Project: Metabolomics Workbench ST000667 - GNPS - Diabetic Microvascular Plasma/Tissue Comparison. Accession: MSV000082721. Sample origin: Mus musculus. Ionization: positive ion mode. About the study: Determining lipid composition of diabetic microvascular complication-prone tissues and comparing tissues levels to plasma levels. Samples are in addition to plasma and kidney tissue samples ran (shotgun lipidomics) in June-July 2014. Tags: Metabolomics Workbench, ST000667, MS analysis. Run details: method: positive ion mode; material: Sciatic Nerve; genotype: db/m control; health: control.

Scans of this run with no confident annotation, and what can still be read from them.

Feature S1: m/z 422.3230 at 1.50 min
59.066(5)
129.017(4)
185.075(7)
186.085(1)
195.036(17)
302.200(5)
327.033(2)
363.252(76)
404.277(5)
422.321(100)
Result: Likely formula C23H45NO4 ([M+Na]+, ion C23H45NNaO4+). Another ion of the same compound would help confirm this.
Peaks: m/z 129.017 C3H6NaO4+ | m/z 363.252 C20H36NaO4+ (C3H9N lost) | m/z 422.321 C23H45NNaO4+ (precursor)

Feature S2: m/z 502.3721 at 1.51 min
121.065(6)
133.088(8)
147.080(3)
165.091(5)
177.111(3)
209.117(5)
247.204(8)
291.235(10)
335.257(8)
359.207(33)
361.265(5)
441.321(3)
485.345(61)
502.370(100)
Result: Likely formula C27H48O7 ([M+NH4]+, ion C27H52NO7+). Class: Benzene and substituted derivatives.
Ranked candidates for C27H48O7 [M+NH4]+: CCCCCCC(C)(C)c1ccc(OCCOCCOCCOCCOCCOCCO)cc1: 13% | CCCCCCCCCc1ccc(OCCOCCOCCOCCOCCOCCO)cc1: 12% | none of these: 75%
Peaks: m/z 121.065 C8H9O+ | m/z 147.080 C10H11O+ | m/z 165.091 C10H13O2+ | m/z 209.117 C12H17O3+ | m/z 247.204 C17H27O+ | m/z 359.207 C18H31O7+ | m/z 441.321 C25H45O6+ (C2H7NO lost) | m/z 485.345 C27H49O7+ (NH3 lost) | m/z 502.370 C27H52NO7+ (precursor)

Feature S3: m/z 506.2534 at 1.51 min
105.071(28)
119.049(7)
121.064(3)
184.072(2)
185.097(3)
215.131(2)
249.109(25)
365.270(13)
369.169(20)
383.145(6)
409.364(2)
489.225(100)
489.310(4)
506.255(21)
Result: Tentative composition C30H36NO6+.
Peaks: m/z 119.049 C8H7O+ | m/z 369.169 C22H25O5+ | m/z 489.225 C30H33O6+ (NH3 lost) | m/z 506.255 C30H36NO6+ (precursor)

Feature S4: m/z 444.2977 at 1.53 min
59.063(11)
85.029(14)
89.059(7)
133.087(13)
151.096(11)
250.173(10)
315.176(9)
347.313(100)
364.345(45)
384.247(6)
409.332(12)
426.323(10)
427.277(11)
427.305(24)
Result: Tentative composition C20H46NO7S+. This scan alone may not settle the call.

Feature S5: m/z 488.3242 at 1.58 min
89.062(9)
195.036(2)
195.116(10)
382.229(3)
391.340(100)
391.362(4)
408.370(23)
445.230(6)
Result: Tentatively CCCCCCCCCCCCCCOCCOCCOCCOCCOS(=O)(=O)O or a related isomer (C22H46O8S, [M+NH4]+).
Peaks: m/z 195.116 C15H15+ | m/z 391.340 C22H47O5+ (H3NO3S lost)

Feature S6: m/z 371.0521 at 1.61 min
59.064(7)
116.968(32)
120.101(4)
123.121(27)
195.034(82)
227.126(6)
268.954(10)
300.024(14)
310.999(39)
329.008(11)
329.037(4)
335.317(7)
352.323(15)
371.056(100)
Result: Reads as metal adduct ion. This scan alone may not settle the call.

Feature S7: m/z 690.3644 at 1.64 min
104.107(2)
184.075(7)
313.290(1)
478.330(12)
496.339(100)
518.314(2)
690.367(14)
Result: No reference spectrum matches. Formula candidates: C33H56NO14+ (score 0.18, explains 100%).

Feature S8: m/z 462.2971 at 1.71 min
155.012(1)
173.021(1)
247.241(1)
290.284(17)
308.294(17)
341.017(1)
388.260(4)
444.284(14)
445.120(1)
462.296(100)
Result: Tentatively the lipid LPE O-18:3 (C23H44NO6P, [M+H]+). Another ion of the same compound would help confirm this.
Peaks: m/z 247.241 C18H31+ | m/z 290.284 C20H36N+ | m/z 308.294 C20H38NO+ | m/z 388.260 C20H39NO4P+ (C3H6O2 lost) | m/z 444.284 C23H43NO5P+ (H2O lost) | m/z 462.296 C23H45NO6P+ (precursor)
